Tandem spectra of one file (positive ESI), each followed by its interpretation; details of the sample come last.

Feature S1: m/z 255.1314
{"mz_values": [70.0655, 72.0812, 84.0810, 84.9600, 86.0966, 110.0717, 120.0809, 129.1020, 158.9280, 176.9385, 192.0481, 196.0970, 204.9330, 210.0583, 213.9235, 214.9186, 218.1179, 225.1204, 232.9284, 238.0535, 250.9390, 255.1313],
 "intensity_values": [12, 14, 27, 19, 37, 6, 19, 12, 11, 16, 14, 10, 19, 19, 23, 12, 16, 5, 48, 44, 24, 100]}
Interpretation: The ion is C10H20N2NaO4+. This ion alone may not settle the call. Much of the strong signal is not assigned to this ion. It comes off at 1.7 min.

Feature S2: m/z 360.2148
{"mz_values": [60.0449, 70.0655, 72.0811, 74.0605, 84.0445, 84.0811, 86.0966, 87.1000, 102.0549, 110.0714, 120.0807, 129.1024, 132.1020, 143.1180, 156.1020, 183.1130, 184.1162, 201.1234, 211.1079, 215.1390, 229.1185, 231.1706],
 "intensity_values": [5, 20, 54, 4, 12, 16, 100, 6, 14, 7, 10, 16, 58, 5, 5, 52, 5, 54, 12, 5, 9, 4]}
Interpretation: Main product ions: 201.1234 C9H17N2O3+, 132.1020 C6H14NO2+, 86.0966 C5H12N+. Tentatively Glu-Val-Ile, CCC(C)C(NC(=O)C(NC(=O)C(N)CCC(=O)O)C(C)C)C(=O)O or a related isomer (C16H29N3O6, [M+H]+). Estimated probability 0.52. It comes off at 1.8 min.
Ranked candidates for C16H29N3O6 [M+H]+: 25% Glu-Val-Ile, CCC(C)C(NC(=O)C(NC(=O)C(N)CCC(=O)O)C(C)C)C(=O)O; 13% Glu-Val-Leu, CC(C)CC(NC(=O)C(NC(=O)C(N)CCC(=O)O)C(C)C)C(=O)O; 62% something else

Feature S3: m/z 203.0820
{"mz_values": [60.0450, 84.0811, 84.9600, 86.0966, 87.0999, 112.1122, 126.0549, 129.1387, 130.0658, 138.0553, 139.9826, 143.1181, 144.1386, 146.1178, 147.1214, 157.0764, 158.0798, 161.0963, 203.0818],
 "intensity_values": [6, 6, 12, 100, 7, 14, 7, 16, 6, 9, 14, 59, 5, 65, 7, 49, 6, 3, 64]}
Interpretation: Ion formula probably C11H11N2O2+. Much of the strong signal is not assigned to this ion. It comes off at 1.7 min.

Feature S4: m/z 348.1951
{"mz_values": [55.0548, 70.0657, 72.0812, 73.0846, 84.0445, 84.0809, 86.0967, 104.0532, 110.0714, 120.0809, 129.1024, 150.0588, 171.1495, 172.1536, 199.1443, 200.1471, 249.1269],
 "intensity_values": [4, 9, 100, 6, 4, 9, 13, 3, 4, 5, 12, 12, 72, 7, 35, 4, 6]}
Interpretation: Fragments: 199.1443 C10H19N2O2+, 171.1495 C9H19N2O+, 72.0812 C4H10N+. Tentatively Val-Val-Met, CSCCC(NC(=O)C(NC(=O)C(N)C(C)C)C(C)C)C(=O)O or a related isomer (C15H29N3O4S, [M+H]+). Estimated probability 0.55. It comes off at 1.6 min.
Ranked candidates for C15H29N3O4S [M+H]+: 55% Val-Val-Met, CSCCC(NC(=O)C(NC(=O)C(N)C(C)C)C(C)C)C(=O)O; 45% something else

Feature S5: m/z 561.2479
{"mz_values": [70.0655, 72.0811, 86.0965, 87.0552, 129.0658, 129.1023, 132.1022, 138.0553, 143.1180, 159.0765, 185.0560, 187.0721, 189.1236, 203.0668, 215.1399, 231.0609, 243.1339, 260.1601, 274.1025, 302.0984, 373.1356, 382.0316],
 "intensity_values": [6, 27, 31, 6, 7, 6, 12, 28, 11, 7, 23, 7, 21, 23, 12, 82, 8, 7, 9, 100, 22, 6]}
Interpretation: Main product ions: 302.0984 C11H16N3O7+, 231.0609 C8H11N2O6+. C22H37N6O11+; most likely C22H36N6O11 as [M+H]+. No structure assigned. Estimated probability 0.86. It comes off at 1.7 min.

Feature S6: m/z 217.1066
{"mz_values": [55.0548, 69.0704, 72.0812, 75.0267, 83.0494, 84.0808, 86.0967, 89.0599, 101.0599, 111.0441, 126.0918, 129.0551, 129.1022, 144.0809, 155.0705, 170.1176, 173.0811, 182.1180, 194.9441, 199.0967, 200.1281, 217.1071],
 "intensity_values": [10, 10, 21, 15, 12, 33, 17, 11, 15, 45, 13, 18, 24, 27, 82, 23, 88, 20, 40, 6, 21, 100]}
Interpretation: Assigned ions: 129.1022 C6H13N2O+, 86.0967 C5H12N+, 84.0808 C5H10N+, 72.0812 C4H10N+. Ion formula probably C9H14N4NaO+. It comes off at 1.7 min.

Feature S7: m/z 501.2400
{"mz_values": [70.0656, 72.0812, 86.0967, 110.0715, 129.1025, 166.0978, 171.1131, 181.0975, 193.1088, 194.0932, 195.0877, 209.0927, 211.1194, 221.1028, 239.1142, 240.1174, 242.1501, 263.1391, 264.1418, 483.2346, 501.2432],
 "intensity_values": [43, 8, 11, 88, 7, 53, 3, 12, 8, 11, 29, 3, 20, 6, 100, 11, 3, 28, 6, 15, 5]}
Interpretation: Formula candidates: C18H37N4O12+ 0.13. Small ions: 86.0967 C5H12N+, 72.0812 C4H10N+, 70.0656 C4H8N+. It comes off at 1.7 min.

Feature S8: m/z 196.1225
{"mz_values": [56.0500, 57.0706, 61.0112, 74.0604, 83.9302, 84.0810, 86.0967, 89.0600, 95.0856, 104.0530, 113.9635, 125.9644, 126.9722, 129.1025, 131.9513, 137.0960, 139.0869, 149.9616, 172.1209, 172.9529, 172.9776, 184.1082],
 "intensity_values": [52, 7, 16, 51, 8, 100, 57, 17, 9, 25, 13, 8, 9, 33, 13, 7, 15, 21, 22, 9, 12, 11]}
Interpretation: Small ions: 86.0967 C5H12N+, 74.0604 C3H8NO+, 57.0706 C4H9+. It comes off at 1.7 min.

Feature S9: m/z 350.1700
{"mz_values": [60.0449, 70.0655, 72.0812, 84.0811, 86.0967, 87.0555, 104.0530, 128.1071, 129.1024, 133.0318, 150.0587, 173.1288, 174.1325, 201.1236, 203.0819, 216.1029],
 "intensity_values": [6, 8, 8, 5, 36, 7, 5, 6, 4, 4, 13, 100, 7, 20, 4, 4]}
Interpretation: Small ions: 87.0555 C3H7N2O+, 86.0967 C5H12N+, 84.0811 C5H10N+, 72.0812 C4H10N+, 70.0655 C4H8N+, 60.0449 C2H6NO+. It comes off at 1.7 min.

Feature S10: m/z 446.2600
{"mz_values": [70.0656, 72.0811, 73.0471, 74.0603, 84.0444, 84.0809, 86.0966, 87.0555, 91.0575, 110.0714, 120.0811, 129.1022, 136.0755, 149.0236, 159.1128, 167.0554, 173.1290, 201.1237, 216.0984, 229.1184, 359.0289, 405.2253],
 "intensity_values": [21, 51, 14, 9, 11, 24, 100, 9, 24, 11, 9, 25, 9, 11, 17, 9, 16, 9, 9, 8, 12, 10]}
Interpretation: Ion formula probably C19H36N5O7+. A better scan would help confirm this. Estimated probability 0.82. It comes off at 1.8 min.

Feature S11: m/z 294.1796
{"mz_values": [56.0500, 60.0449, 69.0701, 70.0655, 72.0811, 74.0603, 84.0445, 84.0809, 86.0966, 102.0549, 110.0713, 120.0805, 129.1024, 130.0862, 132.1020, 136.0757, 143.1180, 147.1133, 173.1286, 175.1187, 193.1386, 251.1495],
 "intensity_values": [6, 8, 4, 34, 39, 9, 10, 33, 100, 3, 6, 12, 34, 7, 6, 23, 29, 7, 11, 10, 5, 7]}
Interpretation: Main product ions: 86.0966 C5H12N+, 72.0811 C4H10N+. C15H24N3O3+; most likely C15H23N3O3 as [M+H]+. No structure assigned. Estimated probability 0.74. It comes off at 1.8 min.

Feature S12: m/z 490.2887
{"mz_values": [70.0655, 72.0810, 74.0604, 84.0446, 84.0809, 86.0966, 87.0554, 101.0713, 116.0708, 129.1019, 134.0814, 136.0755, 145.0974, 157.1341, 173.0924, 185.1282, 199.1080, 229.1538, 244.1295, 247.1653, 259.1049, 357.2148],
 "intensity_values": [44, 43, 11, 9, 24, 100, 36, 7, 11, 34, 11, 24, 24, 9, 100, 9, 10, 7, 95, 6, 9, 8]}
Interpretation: Ion formula probably C21H40N5O8+. This ion alone may not settle the call. Estimated probability 0.86. It comes off at 1.8 min.

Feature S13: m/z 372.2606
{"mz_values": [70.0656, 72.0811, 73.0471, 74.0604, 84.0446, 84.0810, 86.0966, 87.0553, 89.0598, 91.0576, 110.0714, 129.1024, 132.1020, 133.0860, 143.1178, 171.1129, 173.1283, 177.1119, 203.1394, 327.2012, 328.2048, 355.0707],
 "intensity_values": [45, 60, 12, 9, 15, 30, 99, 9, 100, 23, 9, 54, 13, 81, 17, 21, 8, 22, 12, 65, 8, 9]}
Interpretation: The ion is C16H38NO8+. A better scan would help confirm this. Estimated probability 0.90. It comes off at 1.9 min.

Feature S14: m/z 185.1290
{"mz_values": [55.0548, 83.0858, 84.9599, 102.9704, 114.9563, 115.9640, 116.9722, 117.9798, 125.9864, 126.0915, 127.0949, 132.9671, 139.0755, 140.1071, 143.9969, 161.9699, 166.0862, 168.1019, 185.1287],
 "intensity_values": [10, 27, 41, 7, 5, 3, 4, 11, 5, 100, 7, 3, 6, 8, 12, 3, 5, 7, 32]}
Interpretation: C9H17N2O2+; most likely C9H16N2O2 as [M+H]+. No structure assigned. A better scan would help confirm this. Estimated probability 0.71. It comes off at 1.7 min.

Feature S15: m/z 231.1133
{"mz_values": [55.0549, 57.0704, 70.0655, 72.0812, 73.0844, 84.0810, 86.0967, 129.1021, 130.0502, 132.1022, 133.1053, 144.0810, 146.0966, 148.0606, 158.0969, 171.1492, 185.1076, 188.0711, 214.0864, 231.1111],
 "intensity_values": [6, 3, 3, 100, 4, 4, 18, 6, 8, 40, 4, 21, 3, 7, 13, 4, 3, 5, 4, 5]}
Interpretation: Fragments: 144.0810 C10H10N+, 72.0812 C4H10N+. Tentatively Tetrahydroharman-3-carboxylic acid, CC1NC(C(=O)O)Cc2c1[nH]c1ccccc21 (C13H14N2O2, [M+H]+). Estimated probability 0.65. It comes off at 1.7 min.
Ranked candidates for C13H14N2O2 [M+H]+: 65% Tetrahydroharman-3-carboxylic acid, CC1NC(C(=O)O)Cc2c1[nH]c1ccccc21; 4% CC1NCC(C(=O)O)c2c1[nH]c1ccccc21; 3% CC1c2c([nH]c3ccccc23)CNC1C(=O)O; 3% CC1(C(=O)O)NCCc2c1[nH]c1ccccc21; 25% something else

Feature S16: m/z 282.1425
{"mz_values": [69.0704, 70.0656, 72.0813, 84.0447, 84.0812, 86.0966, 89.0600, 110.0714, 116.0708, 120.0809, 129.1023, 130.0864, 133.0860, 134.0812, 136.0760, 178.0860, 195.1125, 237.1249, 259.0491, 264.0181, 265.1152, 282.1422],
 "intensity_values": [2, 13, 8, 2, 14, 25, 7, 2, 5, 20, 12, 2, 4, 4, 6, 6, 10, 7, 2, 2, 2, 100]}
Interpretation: C11H21N3NaO4+; most likely C11H21N3O4 as [M+Na]+. No structure assigned. Likely class: Carboxylic acids and derivatives. This ion alone may not settle the call. Estimated probability 0.88. It comes off at 1.7 min.

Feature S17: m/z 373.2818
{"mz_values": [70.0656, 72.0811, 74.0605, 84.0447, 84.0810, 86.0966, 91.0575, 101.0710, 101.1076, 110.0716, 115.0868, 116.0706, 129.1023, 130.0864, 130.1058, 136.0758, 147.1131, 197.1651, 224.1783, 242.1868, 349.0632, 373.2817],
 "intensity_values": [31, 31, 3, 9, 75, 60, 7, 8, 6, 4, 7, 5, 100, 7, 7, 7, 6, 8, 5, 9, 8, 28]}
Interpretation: Assigned ions: 129.1023 C6H13N2O+, 86.0966 C5H12N+, 84.0810 C5H10N+, 84.0447 C4H6NO+, 72.0811 C4H10N+, 70.0656 C4H8N+. Tentatively Lys-Ile-Leu, CCC(C)C(NC(=O)C(N)CCCCN)C(=O)NC(CC(C)C)C(=O)O or a related isomer (C18H36N4O4, [M+H]+). Estimated probability 0.52. It comes off at 1.7 min.

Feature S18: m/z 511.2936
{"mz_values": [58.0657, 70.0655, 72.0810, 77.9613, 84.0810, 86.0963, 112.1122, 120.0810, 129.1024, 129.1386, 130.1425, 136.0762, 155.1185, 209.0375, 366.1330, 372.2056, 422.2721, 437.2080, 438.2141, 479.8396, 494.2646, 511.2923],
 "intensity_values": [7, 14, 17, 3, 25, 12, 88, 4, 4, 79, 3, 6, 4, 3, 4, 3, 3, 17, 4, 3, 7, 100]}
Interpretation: Formula candidates: C28H39N4O5+ 0.13. Small ions: 129.1386 C7H17N2+, 112.1122 C7H14N+, 86.0963 C5H12N+, 84.0810 C5H10N+, 72.0810 C4H10N+, 70.0655 C4H8N+, 58.0657 C3H8N+. It comes off at 1.7 min.

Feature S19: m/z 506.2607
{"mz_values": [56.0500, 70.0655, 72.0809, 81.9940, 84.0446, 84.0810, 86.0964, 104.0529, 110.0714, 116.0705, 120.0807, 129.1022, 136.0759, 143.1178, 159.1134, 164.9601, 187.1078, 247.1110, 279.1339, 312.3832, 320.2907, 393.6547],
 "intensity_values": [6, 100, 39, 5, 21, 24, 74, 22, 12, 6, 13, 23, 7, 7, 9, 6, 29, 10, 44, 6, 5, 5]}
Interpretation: C24H36N5O7+; most likely C24H35N5O7 as [M+H]+. No structure assigned. A better scan would help confirm this. Estimated probability 0.90. It comes off at 1.8 min.

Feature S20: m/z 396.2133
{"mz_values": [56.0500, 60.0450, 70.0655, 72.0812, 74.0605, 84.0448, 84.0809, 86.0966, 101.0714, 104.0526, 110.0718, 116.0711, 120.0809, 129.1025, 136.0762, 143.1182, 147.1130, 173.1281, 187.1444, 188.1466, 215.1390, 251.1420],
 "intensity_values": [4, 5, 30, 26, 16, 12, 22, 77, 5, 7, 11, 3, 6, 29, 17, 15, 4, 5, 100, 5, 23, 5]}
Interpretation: Peaks explained: 187.1444 C9H19N2O2+, 86.0966 C5H12N+. C19H30N3O6+; most likely C19H29N3O6 as [M+H]+. No structure assigned. Estimated probability 0.97. It comes off at 1.7 min.
Ranked candidates for C19H29N3O6 [M+H]+: 27% Thr-Leu-Tyr, CC(C)CC(NC(=O)C(N)C(C)O)C(=O)NC(Cc1ccc(O)cc1)C(=O)O; 11% Thr-Ile-Tyr, CCC(C)C(NC(=O)C(N)C(C)O)C(=O)NC(Cc1ccc(O)cc1)C(=O)O; 62% something else

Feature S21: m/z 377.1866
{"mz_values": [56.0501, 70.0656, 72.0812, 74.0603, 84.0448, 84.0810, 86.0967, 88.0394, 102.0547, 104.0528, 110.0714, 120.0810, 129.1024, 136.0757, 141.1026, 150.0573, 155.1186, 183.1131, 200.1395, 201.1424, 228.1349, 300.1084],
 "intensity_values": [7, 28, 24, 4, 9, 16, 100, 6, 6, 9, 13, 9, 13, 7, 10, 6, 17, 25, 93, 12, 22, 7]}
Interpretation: Tentatively Ile-Asn-Met, CCC(C)C(N)C(=O)NC(CC(N)=O)C(=O)NC(CCSC)C(=O)O or a related isomer (C15H28N4O5S, [M+H]+). A better scan would help confirm this. Estimated probability 0.51. It comes off at 1.7 min.

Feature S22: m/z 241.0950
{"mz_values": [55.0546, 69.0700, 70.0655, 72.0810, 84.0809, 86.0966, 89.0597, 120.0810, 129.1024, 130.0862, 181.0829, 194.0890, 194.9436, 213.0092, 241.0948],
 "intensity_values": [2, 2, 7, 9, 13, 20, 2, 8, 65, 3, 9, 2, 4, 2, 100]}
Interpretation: Ion formula probably C12H14N2NaO2+. This ion alone may not settle the call. It comes off at 1.7 min.

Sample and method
Species: Rattus norvegicus
Acquired on: Q Exactive
Material: feces
Data set: ONR RatStudy
Keywords: Sleep Deprivation
MassIVE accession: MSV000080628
